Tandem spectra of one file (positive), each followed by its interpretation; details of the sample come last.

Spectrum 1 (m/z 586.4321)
57.071: 170 C4H9+
67.055: 96 C5H7+
71.086: 170 C5H11+
95.086: 173 C7H11+
107.049: 109 C7H7O+
109.029: 178 C6H5O2+
133.101: 143 C10H13+
161.096: 271 C11H13O+
171.081: 160 C12H11O+
189.091: 358 C12H13O2+
207.102: 111 C12H15O3+
225.112: 722 C12H17O4+
281.138: 573
313.166: 145 C16H25O6+
313.274: 999
519.369: 888 C31H51O6+ (CH9NO2 lost)
537.378: 134
551.394: 371 C32H55O7+ (H2O + NH3 lost)
Identity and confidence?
C32H60NO8+; most likely C32H56O8 as [M+NH4]+. No structure assigned. Likely class: Glycerolipids. Observed at 737 s.

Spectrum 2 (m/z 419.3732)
57.034: 38
57.071: 996 C4H9+
59.050: 449 C3H7O+
69.071: 34
71.086: 999 C5H11+
83.086: 32
85.102: 711 C6H13+
97.102: 43 C7H13+
99.117: 116 C7H15+
111.117: 24
113.133: 75 C8H17+
117.091: 169 C6H13O2+
127.148: 36
149.023: 38
169.195: 45 C12H25+
171.029: 25
227.238: 43 C15H31O+
285.278: 35
Best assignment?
Tentatively CCCCCCCCCCCCOCC(C)OCC(C)OCC(C)OCC(C)O or a related isomer (C24H50O5, [M+H]+). Likely class: Organooxygen compounds. Observed at 739 s.
Ranked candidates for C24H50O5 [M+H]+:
33% CCCCCCCCCCCCOCC(C)OCC(C)OCC(C)OCC(C)O
20% 2-[2-[2-(2-dodecoxypropoxy)propoxy]propoxy]propan-1-ol, CCCCCCCCCCCCOC(C)COC(C)COC(C)COC(C)CO
47% none of these

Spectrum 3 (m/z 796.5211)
57.071: 54 C4H9+
71.086: 34
81.070: 21
85.102: 23
95.086: 23
258.185: 24
276.196: 154
286.180: 96 C18H24NO2+
304.191: 999 C18H26NO3+
313.273: 125
322.201: 68
378.227: 66
396.238: 183 C21H34NO6+
616.457: 61
634.468: 670 C37H64NO7+
796.522: 57 C43H74NO12+ precursor
What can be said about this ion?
Best ion formula, uncertain: C43H74NO12+. Observed at 740 s.

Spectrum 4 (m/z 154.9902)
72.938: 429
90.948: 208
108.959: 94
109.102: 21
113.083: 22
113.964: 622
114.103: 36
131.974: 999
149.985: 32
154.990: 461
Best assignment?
Likely inorganic or metal-containing ion. Observed at 741 s.

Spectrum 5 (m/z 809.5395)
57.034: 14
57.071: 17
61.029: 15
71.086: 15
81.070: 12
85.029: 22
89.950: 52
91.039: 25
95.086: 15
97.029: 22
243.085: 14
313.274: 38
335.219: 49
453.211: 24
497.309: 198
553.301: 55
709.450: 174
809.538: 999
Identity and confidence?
Fragments with one fitting formula: 97.029 C5H5O2+, 95.086 C7H11+, 91.039 C3H7O3+, 85.029 C4H5O2+, 81.070 C6H9+, 71.086 C5H11+. Observed at 742 s.

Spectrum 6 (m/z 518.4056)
57.034: 56 C3H5O+
57.071: 146 C4H9+
69.071: 85 C5H9+
71.086: 180 C5H11+
81.071: 76 C6H9+
83.086: 418 C6H11+
85.102: 94 C6H13+
95.086: 130 C7H11+
109.101: 67 C8H13+
111.081: 244 C7H11O+
139.076: 139 C8H11O2+
157.086: 180 C8H13O3+
175.097: 147 C8H15O4+
189.112: 341 C9H17O4+
213.113: 131 C11H17O4+
245.138: 456 C12H21O5+
313.274: 999
483.368: 600 C28H51O6+ (H2O + NH3 lost)
Annotation?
The ion is C28H56NO7+. Observed at 743 s.

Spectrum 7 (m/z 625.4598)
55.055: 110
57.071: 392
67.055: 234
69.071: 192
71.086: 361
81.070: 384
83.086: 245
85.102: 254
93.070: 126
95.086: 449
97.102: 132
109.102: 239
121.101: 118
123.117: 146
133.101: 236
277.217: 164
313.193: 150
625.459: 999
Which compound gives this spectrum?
Fragments with one fitting formula: 133.101 C10H13+, 123.117 C9H15+, 121.101 C9H13+, 109.102 C8H13+, 97.102 C7H13+, 95.086 C7H11+, 93.070 C7H9+, 85.102 C6H13+, 83.086 C6H11+, 81.070 C6H9+, 71.086 C5H11+, 69.071 C5H9+, 67.055 C5H7+. Observed at 747 s.

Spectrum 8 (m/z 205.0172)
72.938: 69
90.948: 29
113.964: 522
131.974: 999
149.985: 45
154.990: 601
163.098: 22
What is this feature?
Likely inorganic or metal-containing ion. Observed at 752 s.

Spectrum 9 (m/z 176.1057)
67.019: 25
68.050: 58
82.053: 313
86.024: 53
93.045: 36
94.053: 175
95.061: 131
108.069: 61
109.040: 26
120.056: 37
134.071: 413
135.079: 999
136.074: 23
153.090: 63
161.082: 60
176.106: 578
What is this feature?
Fragments with one fitting formula: 161.082 C8H9N4+, 134.071 C7H8N3+, 68.050 C4H6N+. Observed at 757 s.

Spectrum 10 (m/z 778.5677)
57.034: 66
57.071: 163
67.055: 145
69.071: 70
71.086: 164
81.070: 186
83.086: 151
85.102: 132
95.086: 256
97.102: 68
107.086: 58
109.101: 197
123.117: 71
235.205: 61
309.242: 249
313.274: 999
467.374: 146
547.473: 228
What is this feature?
Fragments with one fitting formula: 123.117 C9H15+, 109.101 C8H13+, 107.086 C8H11+, 97.102 C7H13+, 95.086 C7H11+, 85.102 C6H13+, 83.086 C6H11+, 81.070 C6H9+, 71.086 C5H11+, 69.071 C5H9+, 67.055 C5H7+. Observed at 760 s.

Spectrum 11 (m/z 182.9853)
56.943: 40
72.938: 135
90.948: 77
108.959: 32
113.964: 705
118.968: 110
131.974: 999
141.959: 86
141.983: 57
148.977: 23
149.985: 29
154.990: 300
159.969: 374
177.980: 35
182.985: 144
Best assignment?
Likely inorganic or metal-containing ion. Observed at 766 s.

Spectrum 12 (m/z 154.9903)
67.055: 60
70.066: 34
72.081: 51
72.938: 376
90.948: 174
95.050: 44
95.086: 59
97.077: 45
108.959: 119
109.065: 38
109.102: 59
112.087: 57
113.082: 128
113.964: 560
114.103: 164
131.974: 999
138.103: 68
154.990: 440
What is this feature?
Likely iron adduct ion: FeC4H7N2O+. Observed at 772 s.

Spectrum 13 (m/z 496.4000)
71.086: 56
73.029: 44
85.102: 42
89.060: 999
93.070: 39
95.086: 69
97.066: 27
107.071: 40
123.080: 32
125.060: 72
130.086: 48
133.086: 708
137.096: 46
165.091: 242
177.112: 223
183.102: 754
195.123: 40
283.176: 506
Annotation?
Fragments with one fitting formula: 133.086 C6H13O3+, 125.060 C7H9O2+, 95.086 C7H11+, 89.060 C4H9O2+, 71.086 C5H11+. Often a marker: 133.086 (polyethylene glycol unit), 89.060 (polyethylene glycol unit); isomers are possible. Observed at 776 s.

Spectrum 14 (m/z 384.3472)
55.055: 100 C4H7+
57.071: 240 C4H9+
69.071: 257 C5H9+
71.086: 173 C5H11+
81.070: 224 C6H9+
83.086: 393 C6H11+
85.101: 107 C6H13+
95.086: 218 C7H11+
97.102: 351 C7H13+
109.101: 132 C8H13+
111.117: 208 C8H15+
114.091: 120 C6H12NO+
121.101: 174 C9H13+
135.117: 165 C10H15+
149.132: 131 C11H17+
303.304: 213
321.314: 322
338.342: 999
Best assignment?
C23H46NO3+; most likely C23H45NO3 as [M+H]+. No structure assigned. Observed at 777 s.
Ranked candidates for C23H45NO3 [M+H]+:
14% 23-amino-23-oxotricosanoic acid, NC(=O)CCCCCCCCCCCCCCCCCCCCCC(=O)O
86% none of these

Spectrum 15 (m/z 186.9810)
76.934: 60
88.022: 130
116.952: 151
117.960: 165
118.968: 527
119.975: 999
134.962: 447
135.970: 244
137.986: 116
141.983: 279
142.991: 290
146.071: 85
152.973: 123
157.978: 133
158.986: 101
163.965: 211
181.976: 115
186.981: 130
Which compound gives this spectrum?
Likely inorganic or metal-containing ion. Observed at 779 s.

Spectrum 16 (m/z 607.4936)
57.071: 309 C4H9+
67.055: 222 C5H7+
71.086: 719 C5H11+
81.070: 367 C6H9+
83.086: 243 C6H11+
93.070: 245 C7H9+
95.086: 383 C7H11+
99.081: 477 C6H11O+
107.086: 213 C8H11+
109.101: 225 C8H13+
151.112: 232 C10H15O+
161.133: 273 C12H17+
179.143: 316 C12H19O+
277.216: 999 C18H29O2+
295.227: 215 C18H31O3+
313.274: 760 C19H37O3+
351.253: 403 C21H35O4+
589.483: 899 C37H65O5+ (H2O lost)
Best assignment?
Best ion formula, uncertain: C37H67O6+. Observed at 782 s.

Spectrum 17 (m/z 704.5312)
60.045: 129 C2H6NO+
67.055: 42 C5H7+
69.071: 38
81.070: 64 C6H9+
83.086: 45 C6H11+
95.086: 73 C7H11+
97.102: 44 C7H13+
109.102: 43 C8H13+
111.117: 21
244.227: 123 C14H30NO2+
254.284: 43 C17H36N+
266.284: 258 C18H36N+
284.295: 266 C18H38NO+
492.478: 80 C32H62NO2+
510.488: 999 C32H64NO3+
528.499: 225 C32H66NO4+
686.518: 32
Identity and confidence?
Tentatively Alpha-Galactouronosylceramide II, CCCCCCCCCCCCCCCC(O)C(COC1OC(C(=O)O)C(O)C(O)C1O)NC(=O)C(O)CCCCCCCCCCCC or a related isomer (C38H73NO10, [M+H]+). Observed at 789 s.
Ranked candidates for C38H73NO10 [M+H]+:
70% Alpha-Galactouronosylceramide II, CCCCCCCCCCCCCCCC(O)C(COC1OC(C(=O)O)C(O)C(O)C1O)NC(=O)C(O)CCCCCCCCCCCC
30% none of these

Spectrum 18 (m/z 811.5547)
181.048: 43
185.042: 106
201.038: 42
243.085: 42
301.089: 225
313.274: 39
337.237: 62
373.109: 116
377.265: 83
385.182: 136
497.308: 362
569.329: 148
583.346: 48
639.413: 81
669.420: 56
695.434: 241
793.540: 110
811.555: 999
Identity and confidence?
Unknown. Observed at 795 s.

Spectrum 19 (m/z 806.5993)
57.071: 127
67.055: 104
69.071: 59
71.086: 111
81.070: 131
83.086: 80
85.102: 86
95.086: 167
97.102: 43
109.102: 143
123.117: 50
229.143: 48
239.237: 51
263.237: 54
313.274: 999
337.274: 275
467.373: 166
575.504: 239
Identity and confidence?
Fragments with one fitting formula: 123.117 C9H15+, 109.102 C8H13+, 95.086 C7H11+, 85.102 C6H13+, 83.086 C6H11+, 81.070 C6H9+, 71.086 C5H11+, 69.071 C5H9+, 67.055 C5H7+. Observed at 800 s.

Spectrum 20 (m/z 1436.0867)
109.102: 48 C8H13+
240.267: 21
244.228: 115 C14H30NO2+
254.285: 34
266.284: 180 C18H36N+
284.295: 259 C18H38NO+
293.746: 22
381.959: 22
492.480: 96 C32H62NO2+
510.489: 999 C32H64NO3+
528.500: 646
700.536: 59
1061.912: 23
1095.554: 29
1207.117: 23
Annotation?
Tentatively CCCCCCCCCCCCCCCC(O)C(COC1OC(C(=O)O)C(O)C(O)C1O)NC(=O)C(O)CCCCCCCCCCCCC or a related isomer (C39H75NO10, [2M+H]+). This ion alone may not settle the call. Observed at 812 s.

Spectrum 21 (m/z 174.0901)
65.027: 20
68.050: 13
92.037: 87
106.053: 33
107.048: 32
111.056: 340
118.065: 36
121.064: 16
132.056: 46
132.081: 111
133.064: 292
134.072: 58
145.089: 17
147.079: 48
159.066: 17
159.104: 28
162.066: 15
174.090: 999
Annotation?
Precursor loses HCN to 147.079, C2H2O to 132.081. Fragments with one fitting formula: 134.072 C7H8N3+, 132.081 C9H10N+, 132.056 C7H6N3+, 118.065 C8H8N+. Observed at 819 s.

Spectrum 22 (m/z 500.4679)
55.055: 43 C4H7+
57.071: 28
60.045: 180 C2H6NO+
67.055: 93 C5H7+
69.071: 53 C5H9+
70.066: 53 C4H8N+
81.070: 96 C6H9+
83.086: 84 C6H11+
95.086: 114 C7H11+
97.102: 84 C7H13+
109.102: 70 C8H13+
216.196: 148 C12H26NO2+
254.285: 76 C17H36N+
266.284: 363 C18H36N+
284.295: 353 C18H38NO+
464.446: 99 C30H58NO2+ (2 H2O lost)
482.457: 999 C30H60NO3+ (H2O lost)
500.469: 47 C30H62NO4+ precursor
Identity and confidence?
A weak lead: Cer 30:0;O3, C30H61NO4, [M+H]+. Observed at 822 s.

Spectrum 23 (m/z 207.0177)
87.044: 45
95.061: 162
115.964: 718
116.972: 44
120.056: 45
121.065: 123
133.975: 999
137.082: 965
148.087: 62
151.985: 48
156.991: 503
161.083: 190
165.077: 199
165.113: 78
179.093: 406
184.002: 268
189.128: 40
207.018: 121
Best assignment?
Likely inorganic or metal-containing ion. This scan alone may not settle the call. Observed at 836 s.

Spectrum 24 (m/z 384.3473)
57.071: 233 C4H9+
69.071: 223 C5H9+
71.086: 124 C5H11+
81.071: 161 C6H9+
83.086: 358 C6H11+
85.102: 96 C6H13+
95.086: 201 C7H11+
97.102: 300 C7H13+
100.076: 102 C5H10NO+
109.101: 133 C8H13+
111.117: 153 C8H15+
114.091: 108 C6H12NO+
121.102: 122 C9H13+
135.117: 139 C10H15+
163.148: 94 C12H19+
303.305: 212 C22H39+ (CH7NO3 lost)
321.315: 270
338.342: 999
Best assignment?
C23H46NO3+; most likely C23H45NO3 as [M+H]+. No structure assigned. Observed at 840 s.
Ranked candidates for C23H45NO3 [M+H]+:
14% 23-amino-23-oxotricosanoic acid, NC(=O)CCCCCCCCCCCCCCCCCCCCCC(=O)O
86% none of these

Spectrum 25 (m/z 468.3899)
57.071: 57 C4H9+
59.050: 25
71.086: 72 C5H11+
85.102: 61 C6H13+
89.060: 999
107.070: 77 C4H11O3+
109.101: 28
130.086: 43
133.086: 712
172.109: 25
177.113: 225
193.959: 24
195.123: 56 C8H19O5+
202.803: 25
209.006: 27
239.148: 52
271.860: 25
283.175: 636 C12H27O7+
Which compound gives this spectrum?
C24H54NO7+; most likely C24H50O7 as [M+NH4]+. No structure assigned. Likely class: Organooxygen compounds. Observed at 843 s.
Ranked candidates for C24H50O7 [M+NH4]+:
38% Hexaethylene glycol monododecyl ether, CCCCCCCCCCCCOCCOCCOCCOCCOCCOCCO
5% CCCCCCCCCCC(C)OCCOCCOCCOCCOCCOCCO (in silico)
57% none of these

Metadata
Source given for the study: environmental samples
Method: laboratory 7
Material: algae extract
Extract: PPL solid-phase extraction
Data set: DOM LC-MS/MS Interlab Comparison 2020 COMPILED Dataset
